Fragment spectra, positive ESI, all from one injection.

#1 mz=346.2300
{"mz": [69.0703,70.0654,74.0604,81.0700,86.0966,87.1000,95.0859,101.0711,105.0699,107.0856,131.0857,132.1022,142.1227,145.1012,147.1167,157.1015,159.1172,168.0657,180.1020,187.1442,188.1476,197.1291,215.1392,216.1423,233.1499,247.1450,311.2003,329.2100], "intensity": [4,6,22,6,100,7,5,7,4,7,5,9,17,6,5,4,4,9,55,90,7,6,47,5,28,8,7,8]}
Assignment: By mass alone: 145.1012 C11H13+, 131.0857 C10H11+, 107.0856 C8H11+, 101.0711 C4H9N2O+, 86.0966 C5H12N+, 81.0700 C6H9+, 74.0604 C3H8NO+, 70.0654 C4H8N+. Retention 136 s.

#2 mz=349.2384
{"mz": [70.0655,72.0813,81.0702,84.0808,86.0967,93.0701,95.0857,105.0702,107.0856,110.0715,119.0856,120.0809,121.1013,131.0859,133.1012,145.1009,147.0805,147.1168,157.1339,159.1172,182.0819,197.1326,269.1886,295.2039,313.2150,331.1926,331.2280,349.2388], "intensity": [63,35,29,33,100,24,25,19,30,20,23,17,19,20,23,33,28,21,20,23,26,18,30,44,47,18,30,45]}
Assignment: Losses from the precursor: H2O to 331.2280. By mass alone: 159.1172 C12H15+, 147.1168 C11H15+, 145.1009 C11H13+, 133.1012 C10H13+, 131.0859 C10H11+, 120.0809 C8H10N+, 119.0856 C9H11+, 107.0856 C8H11+, 105.0702 C8H9+, 95.0857 C7H11+, 93.0701 C7H9+, 86.0967 C5H12N+, 84.0808 C5H10N+, 81.0702 C6H9+, 72.0813 C4H10N+, 70.0655 C4H8N+. Retention 128 s.

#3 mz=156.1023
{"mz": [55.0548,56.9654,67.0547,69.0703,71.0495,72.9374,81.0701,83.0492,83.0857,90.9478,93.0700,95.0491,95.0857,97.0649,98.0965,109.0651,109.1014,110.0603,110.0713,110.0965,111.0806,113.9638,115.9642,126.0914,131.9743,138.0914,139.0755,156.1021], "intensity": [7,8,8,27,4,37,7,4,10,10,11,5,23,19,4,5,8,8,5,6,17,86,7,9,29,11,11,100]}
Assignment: The ion is C8H14NO2+. Retention 132 s.

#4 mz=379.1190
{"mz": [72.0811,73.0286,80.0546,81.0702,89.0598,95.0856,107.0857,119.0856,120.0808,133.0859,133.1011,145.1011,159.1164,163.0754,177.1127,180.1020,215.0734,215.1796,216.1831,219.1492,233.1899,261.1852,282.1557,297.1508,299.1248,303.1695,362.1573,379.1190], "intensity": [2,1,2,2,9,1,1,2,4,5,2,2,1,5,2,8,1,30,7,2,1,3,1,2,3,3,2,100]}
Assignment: By mass alone: 145.1011 C11H13+, 133.1011 C10H13+, 120.0808 C8H10N+, 119.0856 C9H11+, 89.0598 C4H9O2+, 81.0702 C6H9+, 72.0811 C4H10N+. Retention 163 s.

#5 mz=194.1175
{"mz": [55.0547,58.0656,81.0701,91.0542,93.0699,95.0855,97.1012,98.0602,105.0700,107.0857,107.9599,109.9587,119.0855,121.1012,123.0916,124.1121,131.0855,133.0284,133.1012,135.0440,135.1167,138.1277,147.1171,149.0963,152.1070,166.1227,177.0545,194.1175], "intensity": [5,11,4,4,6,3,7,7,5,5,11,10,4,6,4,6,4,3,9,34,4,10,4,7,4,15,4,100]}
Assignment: Ion C11H16NO2+, likely [M+H]+ of C11H15NO2; structure open. Retention 142 s.
Annotated peaks: 194.1175: precursor; 166.1227: C10H16NO+ (loss of CO); 152.1070: C9H14NO+ (loss of C2H2O); 149.0963: C10H13O+ (loss of CH3NO); 138.1277: C9H16N+ (loss of C2O2); 135.1167: C10H15+ (loss of CHNO2); 135.0440: C8H7O2+ (loss of C3H9N); 133.1012: C10H13+ (loss of CH3NO2); 131.0855: C10H11+ (loss of CH5NO2); 124.1121: C8H14N+ (loss of C3H2O2); 119.0855: C9H11+ (loss of C2H5NO2); 107.0857: C8H11+ (loss of C3H5NO2); 105.0700: C8H9+ (loss of C3H7NO2); 98.0602: C5H8NO+ (loss of C6H8O); 97.1012: C7H13+ (loss of C4H3NO2); 95.0855: C7H11+ (loss of C4H5NO2); 93.0699: C7H9+; 91.0542: C7H7+; 81.0701: C6H9+; 58.0656: C3H8N+; 55.0547: C4H7+

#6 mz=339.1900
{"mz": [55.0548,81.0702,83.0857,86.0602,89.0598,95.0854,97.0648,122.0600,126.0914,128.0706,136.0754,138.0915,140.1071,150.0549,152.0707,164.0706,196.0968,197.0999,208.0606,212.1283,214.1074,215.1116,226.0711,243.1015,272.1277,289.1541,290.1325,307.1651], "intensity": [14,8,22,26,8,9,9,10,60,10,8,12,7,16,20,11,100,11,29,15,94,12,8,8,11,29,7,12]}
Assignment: Best ion formula, uncertain: C17H27N2O5+. This ion alone may not settle the call. Retention 155 s.
Annotated peaks: 307.1651: C16H23N2O4+ (loss of CH4O); 289.1541: C16H21N2O3+ (loss of CH6O2); 272.1277: C16H18NO3+ (loss of CH9NO2); 243.1015: C15H15O3+ (loss of C2H12N2O2); 226.0711: C10H12NO5+; 214.1074: C10H16NO4+; 212.1283: C11H18NO3+; 208.0606: C10H10NO4+; 196.0968: C10H14NO3+; 164.0706: C9H10NO2+; 152.0707: C8H10NO2+; 150.0549: C8H8NO2+; 140.1071: C8H14NO+; 138.0915: C8H12NO+; 136.0754: C8H10NO+; 128.0706: C6H10NO2+; 126.0914: C7H12NO+; 122.0600: C7H8NO+; 97.0648: C6H9O+; 95.0854: C7H11+; 86.0602: C4H8NO+; 83.0857: C6H11+; 81.0702: C6H9+; 55.0548: C4H7+

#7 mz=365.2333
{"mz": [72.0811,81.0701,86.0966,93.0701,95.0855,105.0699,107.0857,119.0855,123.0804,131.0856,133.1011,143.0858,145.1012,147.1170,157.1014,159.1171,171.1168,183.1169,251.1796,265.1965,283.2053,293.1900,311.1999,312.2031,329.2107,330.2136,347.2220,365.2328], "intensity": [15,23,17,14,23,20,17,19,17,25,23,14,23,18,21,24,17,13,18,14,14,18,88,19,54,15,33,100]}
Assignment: Losses from the precursor: H2O to 347.2220, 2 H2O to 329.2107. By mass alone: 171.1168 C13H15+, 159.1171 C12H15+, 157.1014 C12H13+, 147.1170 C11H15+, 145.1012 C11H13+, 143.0858 C11H11+, 133.1011 C10H13+, 131.0856 C10H11+, 119.0855 C9H11+, 107.0857 C8H11+, 105.0699 C8H9+, 95.0855 C7H11+, 93.0701 C7H9+, 86.0966 C5H12N+, 81.0701 C6H9+, 72.0811 C4H10N+. Retention 132 s.

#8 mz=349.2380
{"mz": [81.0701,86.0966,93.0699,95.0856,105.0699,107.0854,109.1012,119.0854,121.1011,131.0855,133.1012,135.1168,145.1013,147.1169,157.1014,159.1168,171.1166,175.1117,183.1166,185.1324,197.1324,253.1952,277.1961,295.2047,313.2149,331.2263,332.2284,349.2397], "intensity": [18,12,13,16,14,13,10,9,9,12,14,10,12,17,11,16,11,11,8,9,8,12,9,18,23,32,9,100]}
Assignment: Losses from the precursor: H2O to 331.2263. By mass alone: 171.1166 C13H15+, 159.1168 C12H15+, 157.1014 C12H13+, 147.1169 C11H15+, 145.1013 C11H13+, 135.1168 C10H15+, 133.1012 C10H13+, 131.0855 C10H11+, 119.0854 C9H11+, 109.1012 C8H13+, 107.0854 C8H11+, 105.0699 C8H9+, 95.0856 C7H11+, 93.0699 C7H9+, 86.0966 C5H12N+, 81.0701 C6H9+. Retention 138 s.

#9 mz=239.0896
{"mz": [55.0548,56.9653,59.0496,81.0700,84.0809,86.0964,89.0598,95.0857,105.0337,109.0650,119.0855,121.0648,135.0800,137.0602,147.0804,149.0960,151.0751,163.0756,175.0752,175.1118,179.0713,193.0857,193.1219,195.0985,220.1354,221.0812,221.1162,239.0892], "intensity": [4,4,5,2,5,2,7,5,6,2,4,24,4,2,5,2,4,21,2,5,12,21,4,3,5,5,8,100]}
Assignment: By mass alone: 119.0855 C9H11+, 95.0857 C7H11+, 89.0598 C4H9O2+, 86.0964 C5H12N+, 84.0809 C5H10N+, 81.0700 C6H9+, 59.0496 C3H7O+, 55.0548 C4H7+. Retention 131 s.

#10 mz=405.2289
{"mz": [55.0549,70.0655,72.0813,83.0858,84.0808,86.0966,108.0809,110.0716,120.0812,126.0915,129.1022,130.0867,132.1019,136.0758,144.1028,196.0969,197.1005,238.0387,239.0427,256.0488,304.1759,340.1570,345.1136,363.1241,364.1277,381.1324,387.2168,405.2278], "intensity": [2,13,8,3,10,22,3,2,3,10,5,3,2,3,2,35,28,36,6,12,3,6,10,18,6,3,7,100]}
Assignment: Losses from the precursor: H2O to 387.2168. By mass alone: 144.1028 C7H14NO2+, 120.0812 C8H10N+, 108.0809 C7H10N+, 86.0966 C5H12N+, 84.0808 C5H10N+, 83.0858 C6H11+, 72.0813 C4H10N+, 70.0655 C4H8N+, 55.0549 C4H7+. Retention 139 s.

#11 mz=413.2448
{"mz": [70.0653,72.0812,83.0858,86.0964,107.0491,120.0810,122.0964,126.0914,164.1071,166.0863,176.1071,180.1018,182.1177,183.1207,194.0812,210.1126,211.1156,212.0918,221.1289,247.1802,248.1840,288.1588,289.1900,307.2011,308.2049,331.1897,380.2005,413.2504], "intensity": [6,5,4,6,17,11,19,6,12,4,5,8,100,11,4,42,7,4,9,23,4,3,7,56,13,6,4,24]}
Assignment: Best ion formula, uncertain: C24H33N2O4+. This scan alone may not settle the call. Retention 157 s.
Annotated peaks: 331.1897: C20H27O4+ (loss of C4H6N2); 307.2011: C17H27N2O3+; 289.1900: C17H25N2O2+; 247.1802: C15H23N2O+; 221.1289: C12H17N2O2+; 212.0918: C10H14NO4+; 210.1126: C11H16NO3+; 194.0812: C10H12NO3+; 182.1177: C10H16NO2+; 180.1018: C10H14NO2+; 176.1071: C11H14NO+; 164.1071: C10H14NO+; 126.0914: C7H12NO+; 122.0964: C8H12N+; 120.0810: C8H10N+; 107.0491: C7H7O+; 86.0964: C5H12N+; 72.0812: C4H10N+; 70.0653: C4H8N+

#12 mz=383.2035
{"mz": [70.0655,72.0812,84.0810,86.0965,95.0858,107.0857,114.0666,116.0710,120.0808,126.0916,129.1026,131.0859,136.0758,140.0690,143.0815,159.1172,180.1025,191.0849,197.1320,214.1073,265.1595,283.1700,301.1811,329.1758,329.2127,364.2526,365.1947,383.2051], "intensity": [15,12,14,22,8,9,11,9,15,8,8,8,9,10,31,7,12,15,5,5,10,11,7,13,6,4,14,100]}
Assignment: Losses from the precursor: H2O to 365.1947. By mass alone: 159.1172 C12H15+, 131.0859 C10H11+, 120.0808 C8H10N+, 116.0710 C5H10NO2+, 107.0857 C8H11+, 95.0858 C7H11+, 86.0965 C5H12N+, 84.0810 C5H10N+, 72.0812 C4H10N+, 70.0655 C4H8N+. Retention 134 s.

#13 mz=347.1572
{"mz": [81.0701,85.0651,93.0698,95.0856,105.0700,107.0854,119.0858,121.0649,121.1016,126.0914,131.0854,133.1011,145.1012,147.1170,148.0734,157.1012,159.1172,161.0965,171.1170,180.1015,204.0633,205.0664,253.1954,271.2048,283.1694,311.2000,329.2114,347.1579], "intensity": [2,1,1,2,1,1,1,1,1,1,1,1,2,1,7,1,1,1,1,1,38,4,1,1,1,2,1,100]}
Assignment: Best ion formula, uncertain: C13H23N4O7+. The call may need more than this one scan. Retention 156 s.
Annotated peaks: 347.1579: precursor; 145.1012: C11H13+; 95.0856: C7H11+; 81.0701: C6H9+

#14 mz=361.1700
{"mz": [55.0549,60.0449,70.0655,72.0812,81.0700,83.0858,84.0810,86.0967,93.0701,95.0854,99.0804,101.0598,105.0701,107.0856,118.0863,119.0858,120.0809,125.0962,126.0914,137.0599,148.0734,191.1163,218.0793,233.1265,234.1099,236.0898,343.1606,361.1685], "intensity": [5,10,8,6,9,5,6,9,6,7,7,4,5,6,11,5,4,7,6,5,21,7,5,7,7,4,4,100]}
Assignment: Candidate ion formulas, none certain: C14H25N4O7+, score 0.11. Losses from the precursor: H2O to 343.1606. By mass alone: 120.0809 C8H10N+, 119.0858 C9H11+, 118.0863 C5H12NO2+, 107.0856 C8H11+, 105.0701 C8H9+, 95.0854 C7H11+, 93.0701 C7H9+, 86.0967 C5H12N+, 84.0810 C5H10N+, 83.0858 C6H11+, 81.0700 C6H9+, 72.0812 C4H10N+, 70.0655 C4H8N+, 60.0449 C2H6NO+, 55.0549 C4H7+. Retention 147 s.

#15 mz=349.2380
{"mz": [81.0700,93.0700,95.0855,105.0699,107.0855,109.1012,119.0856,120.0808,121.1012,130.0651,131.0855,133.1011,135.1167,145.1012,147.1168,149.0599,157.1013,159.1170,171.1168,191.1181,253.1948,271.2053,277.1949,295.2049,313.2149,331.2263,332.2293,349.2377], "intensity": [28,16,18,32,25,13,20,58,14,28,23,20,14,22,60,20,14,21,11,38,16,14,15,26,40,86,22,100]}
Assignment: Losses from the precursor: H2O to 331.2263, 3 H2O to 295.2049. By mass alone: 171.1168 C13H15+, 159.1170 C12H15+, 157.1013 C12H13+, 147.1168 C11H15+, 145.1012 C11H13+, 135.1167 C10H15+, 133.1011 C10H13+, 131.0855 C10H11+, 130.0651 C9H8N+, 120.0808 C8H10N+, 119.0856 C9H11+, 109.1012 C8H13+, 107.0855 C8H11+, 105.0699 C8H9+, 95.0855 C7H11+, 93.0700 C7H9+, 81.0700 C6H9+. Retention 149 s.

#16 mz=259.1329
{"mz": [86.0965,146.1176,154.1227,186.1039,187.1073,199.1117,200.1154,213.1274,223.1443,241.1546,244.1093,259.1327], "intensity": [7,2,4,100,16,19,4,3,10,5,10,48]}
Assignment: Ion C16H19O3+, likely [M+H]+ of C16H18O3; structure open. Retention 153 s.
Annotated peaks: 259.1327: precursor; 244.1093: C15H16O3+•; 199.1117: C14H15O+ (loss of C2H4O2); 186.1039: C13H14O+•

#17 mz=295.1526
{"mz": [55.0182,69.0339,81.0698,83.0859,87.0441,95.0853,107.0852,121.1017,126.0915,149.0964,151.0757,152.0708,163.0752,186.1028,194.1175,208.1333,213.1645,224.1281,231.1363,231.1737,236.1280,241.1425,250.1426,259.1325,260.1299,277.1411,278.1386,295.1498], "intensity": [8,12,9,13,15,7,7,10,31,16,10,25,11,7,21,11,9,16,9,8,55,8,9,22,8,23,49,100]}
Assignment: Losses from the precursor: H2O to 277.1411, 2 H2O to 259.1325, CH2O2 + H2O to 231.1363, C6H10O4 to 149.0964. By mass alone: 107.0852 C8H11+, 95.0853 C7H11+, 87.0441 C4H7O2+, 83.0859 C6H11+, 81.0698 C6H9+, 55.0182 C3H3O+. Retention 152 s.

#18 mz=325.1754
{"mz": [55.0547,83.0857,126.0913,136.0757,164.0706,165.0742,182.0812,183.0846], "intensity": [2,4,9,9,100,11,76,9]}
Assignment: Best ion formula, uncertain: C16H25N2O5+. The call may need more than this one scan. Retention 140 s.
Annotated peaks: 182.0812: C9H12NO3+; 164.0706: C9H10NO2+; 136.0757: C8H10NO+; 126.0913: C7H12NO+; 83.0857: C6H11+

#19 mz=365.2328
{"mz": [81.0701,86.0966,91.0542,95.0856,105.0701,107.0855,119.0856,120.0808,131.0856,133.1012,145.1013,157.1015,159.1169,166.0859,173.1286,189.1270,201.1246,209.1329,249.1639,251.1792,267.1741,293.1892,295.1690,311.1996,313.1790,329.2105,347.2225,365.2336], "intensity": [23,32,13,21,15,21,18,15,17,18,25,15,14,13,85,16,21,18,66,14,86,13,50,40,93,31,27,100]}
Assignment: Losses from the precursor: H2O to 347.2225, 2 H2O to 329.2105, 3 H2O to 311.1996. By mass alone: 159.1169 C12H15+, 157.1015 C12H13+, 145.1013 C11H13+, 133.1012 C10H13+, 131.0856 C10H11+, 120.0808 C8H10N+, 119.0856 C9H11+, 107.0855 C8H11+, 105.0701 C8H9+, 95.0856 C7H11+, 91.0542 C7H7+, 86.0966 C5H12N+, 81.0701 C6H9+. Retention 145 s.

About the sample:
Organism or sample type: Rattus norvegicus
Instrument: Q Exactive
Material: feces
Title: ONR RatStudy
